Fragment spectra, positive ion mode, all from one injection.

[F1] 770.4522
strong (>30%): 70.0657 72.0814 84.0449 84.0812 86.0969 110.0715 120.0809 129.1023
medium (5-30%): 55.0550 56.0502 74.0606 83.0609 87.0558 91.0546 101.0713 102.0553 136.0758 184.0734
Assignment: Low-mass fragments fit 86.0969 C5H12N+, 84.0812 C5H10N+, 70.0657 C4H8N+. Often a marker: 84.0812 (lysine or pipecolate immonium), 70.0657 (proline immonium); isomers are possible. Observed at 354 s.

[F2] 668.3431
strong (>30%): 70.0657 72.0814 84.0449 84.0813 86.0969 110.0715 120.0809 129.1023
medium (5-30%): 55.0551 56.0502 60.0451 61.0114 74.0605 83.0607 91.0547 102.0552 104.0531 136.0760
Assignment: Low-mass fragments fit 86.0969 C5H12N+, 84.0813 C5H10N+, 70.0657 C4H8N+. Often a marker: 86.0969 (leucine or isoleucine immonium), 84.0813 (lysine or pipecolate immonium), 70.0657 (proline immonium); isomers are possible. Observed at 355 s.

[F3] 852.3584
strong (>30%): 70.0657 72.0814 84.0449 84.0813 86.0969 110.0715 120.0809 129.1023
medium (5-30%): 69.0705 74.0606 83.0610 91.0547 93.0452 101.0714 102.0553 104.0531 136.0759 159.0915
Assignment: Low-mass fragments fit 86.0969 C5H12N+, 84.0813 C5H10N+, 70.0657 C4H8N+. Often a marker: 86.0969 (leucine or isoleucine immonium), 84.0813 (lysine or pipecolate immonium), 70.0657 (proline immonium); isomers are possible. Observed at 357 s.

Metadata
Species: Golden Syrian hamster
Instrument: Q Exactive Plus
Method: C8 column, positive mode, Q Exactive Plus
Material: gut
Treatment: antibiotics
Health: infected with Leishmania donovani
Study: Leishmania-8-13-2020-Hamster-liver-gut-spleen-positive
